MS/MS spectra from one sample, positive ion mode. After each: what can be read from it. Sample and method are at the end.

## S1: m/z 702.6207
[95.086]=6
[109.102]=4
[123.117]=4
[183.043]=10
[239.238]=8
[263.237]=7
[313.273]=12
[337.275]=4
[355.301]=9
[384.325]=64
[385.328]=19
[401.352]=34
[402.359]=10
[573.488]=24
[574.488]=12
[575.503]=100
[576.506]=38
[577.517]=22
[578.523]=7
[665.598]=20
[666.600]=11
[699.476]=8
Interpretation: Tentative composition C44H81N2O4+. What was isolated is the M+1 isotope of that ion. Elutes at 9.6 min.

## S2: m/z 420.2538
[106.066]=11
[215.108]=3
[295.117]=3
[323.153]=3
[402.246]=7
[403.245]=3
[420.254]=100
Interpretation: Ion C27H34NO3+, likely [M+H]+ of C27H33NO3; structure open. Elutes at 8.2 min.

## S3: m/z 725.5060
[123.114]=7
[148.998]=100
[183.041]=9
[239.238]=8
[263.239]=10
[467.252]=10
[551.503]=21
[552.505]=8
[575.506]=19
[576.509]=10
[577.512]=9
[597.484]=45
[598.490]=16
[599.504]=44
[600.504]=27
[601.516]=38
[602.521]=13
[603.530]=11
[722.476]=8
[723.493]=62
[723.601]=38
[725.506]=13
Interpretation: Ion C39H75NaO8P+, likely [M+Na]+ of C39H75O8P; structure open. Class: Glycerophospholipids. Elutes at 9.6 min.
Possible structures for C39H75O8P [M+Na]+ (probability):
1-palmitoyl-2-oleoyl-glycero-3-phosphoethanol, CCCCCCCCC=CCCCCCCCC(=O)OC(COC(=O)CCCCCCCCCCCCCCC)COP(=O)(O)OCC (30%)
CCCCCCCCC=CCCCCCCCC(=O)OCC(COP(=O)(O)OCC)OC(=O)CCCCCCCCCCCCCCC (11%)
other (59%)
Peaks:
m/z 725.506 precursor
m/z 603.530 C37H72NaO4+ loss of C2H3O4P
m/z 601.516 C37H70NaO4+ loss of C2H5O4P
m/z 575.506 C37H67O4+ loss of C2H8NaO4P
m/z 467.252 C23H41NaO6P+
m/z 239.238 C16H31O+
m/z 148.998 C2H7NaO4P+

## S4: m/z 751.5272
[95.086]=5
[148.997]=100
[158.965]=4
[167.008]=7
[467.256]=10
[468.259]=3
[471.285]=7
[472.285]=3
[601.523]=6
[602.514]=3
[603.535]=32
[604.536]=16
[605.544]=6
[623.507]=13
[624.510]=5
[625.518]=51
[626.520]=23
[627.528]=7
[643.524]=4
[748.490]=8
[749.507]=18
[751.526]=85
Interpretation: Ion C41H77NaO8P+, likely [M+Na]+ of C41H77O8P; structure open. Elutes at 12.4 min.
Possible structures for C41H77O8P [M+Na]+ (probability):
CCCCCCCCC=CCCCCCCCC(=O)OCC(COP(=O)(O)OCC)OC(=O)CCCCCCCC=CCCCCCCCC (30%)
CCCCCCCCC=CCCCCCCCC(=O)OCC(COP(=O)(OC)OC)OC(=O)CCCCCCCC=CCCCCCCCC (7%)
other (63%)
Peaks:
m/z 751.526 precursor
m/z 603.535 C39H71O4+ loss of C2H6NaO4P
m/z 167.008 C2H9NaO5P+
m/z 148.997 C2H7NaO4P+
m/z 95.086 C7H11+

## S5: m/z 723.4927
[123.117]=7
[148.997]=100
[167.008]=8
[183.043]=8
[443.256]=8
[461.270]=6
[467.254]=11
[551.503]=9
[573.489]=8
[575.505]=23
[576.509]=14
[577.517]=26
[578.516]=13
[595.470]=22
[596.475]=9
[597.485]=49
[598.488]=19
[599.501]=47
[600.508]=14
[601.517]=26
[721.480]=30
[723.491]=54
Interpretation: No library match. Formula candidates: C39H73NaO8P+, score 0.16. Fragments with one fitting formula: 123.117 C9H15+. Elutes at 10.1 min.

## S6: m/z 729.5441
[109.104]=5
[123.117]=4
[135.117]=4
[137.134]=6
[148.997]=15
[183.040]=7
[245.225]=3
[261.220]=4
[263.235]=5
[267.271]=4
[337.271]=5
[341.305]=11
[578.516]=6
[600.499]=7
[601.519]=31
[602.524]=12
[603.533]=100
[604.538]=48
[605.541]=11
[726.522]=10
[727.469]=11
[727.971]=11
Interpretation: Tentatively CCCCCC=CCC=CCCCCCCCC(=O)OC(COC(=O)CCCCCCCCCCCCCCCCC)COP(=O)(O)OCC or a related isomer (C41H77O8P, [M+H]+). Elutes at 11.3 min.
Possible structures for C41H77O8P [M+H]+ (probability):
CCCCCC=CCC=CCCCCCCCC(=O)OC(COC(=O)CCCCCCCCCCCCCCCCC)COP(=O)(O)OCC (63%)
other (37%)
Peaks:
m/z 603.533 C39H71O4+ loss of C2H7O4P
m/z 601.519 C39H69O4+ loss of C2H9O4P
m/z 341.305 C21H41O3+
m/z 135.117 C10H15+
m/z 123.117 C9H15+

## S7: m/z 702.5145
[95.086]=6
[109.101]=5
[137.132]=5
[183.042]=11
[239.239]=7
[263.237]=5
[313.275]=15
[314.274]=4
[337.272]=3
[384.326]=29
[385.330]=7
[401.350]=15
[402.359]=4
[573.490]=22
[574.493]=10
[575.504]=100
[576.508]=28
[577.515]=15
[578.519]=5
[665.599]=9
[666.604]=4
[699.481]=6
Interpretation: Tentatively 1-palmitoyl-2-linoleoyl-glycero-3-phosphoethanol, CCCCCC=CCC=CCCCCCCCC(=O)OC(COC(=O)CCCCCCCCCCCCCCC)COP(=O)(O)OCC or a related isomer (C39H73O8P, [M+H]+). Class: Glycerophospholipids. What was isolated is the M+1 isotope of that ion. Elutes at 9.6 min.

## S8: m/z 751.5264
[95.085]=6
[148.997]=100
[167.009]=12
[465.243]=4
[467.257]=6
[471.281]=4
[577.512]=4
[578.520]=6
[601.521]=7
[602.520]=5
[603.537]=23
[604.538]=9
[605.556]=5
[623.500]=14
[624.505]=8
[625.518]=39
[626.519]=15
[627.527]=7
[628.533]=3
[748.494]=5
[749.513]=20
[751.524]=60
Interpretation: Ion C41H77NaO8P+, likely [M+Na]+ of C41H77O8P; structure open. Elutes at 11.1 min.
Possible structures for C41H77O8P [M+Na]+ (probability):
CCCCCCCCC=CCCCCCCCC(=O)OCC(COP(=O)(O)OCC)OC(=O)CCCCCCCC=CCCCCCCCC (30%)
CCCCCCCCC=CCCCCCCCC(=O)OCC(COP(=O)(OC)OC)OC(=O)CCCCCCCC=CCCCCCCCC (7%)
other (63%)
Peaks:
m/z 751.524 precursor
m/z 603.537 C39H71O4+ loss of C2H6NaO4P
m/z 601.521 C39H69O4+ loss of C2H8NaO4P
m/z 167.009 C2H9NaO5P+
m/z 148.997 C2H7NaO4P+
m/z 95.085 C7H11+

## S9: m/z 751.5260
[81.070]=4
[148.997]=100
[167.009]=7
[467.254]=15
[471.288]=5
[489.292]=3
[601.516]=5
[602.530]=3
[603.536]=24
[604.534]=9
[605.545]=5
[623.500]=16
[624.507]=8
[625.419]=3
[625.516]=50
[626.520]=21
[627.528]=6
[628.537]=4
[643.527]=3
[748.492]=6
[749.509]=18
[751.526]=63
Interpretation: Ion C41H77NaO8P+, likely [M+Na]+ of C41H77O8P; structure open. Elutes at 11.9 min.
Possible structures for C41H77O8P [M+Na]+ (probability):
CCCCCCCCC=CCCCCCCCC(=O)OCC(COP(=O)(O)OCC)OC(=O)CCCCCCCC=CCCCCCCCC (30%)
CCCCCCCCC=CCCCCCCCC(=O)OCC(COP(=O)(OC)OC)OC(=O)CCCCCCCC=CCCCCCCCC (7%)
other (63%)
Peaks:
m/z 751.526 precursor
m/z 603.536 C39H71O4+ loss of C2H6NaO4P
m/z 601.516 C37H70NaO4+ loss of C4H7O4P
m/z 471.288 C25H44O6P+
m/z 467.254 C23H41NaO6P+
m/z 167.009 C2H9NaO5P+
m/z 148.997 C2H7NaO4P+
m/z 81.070 C6H9+

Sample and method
Source given for the study: food metagenome
MS platform: maXis
Run details: material: rosemary; setting: food; extract: ethanol; method: C18 RP-UHPLC, positive mode, Bruker maXis Impact; food type: Rosemary
Data set: GFOP - Food subset - Ion Identity Networking
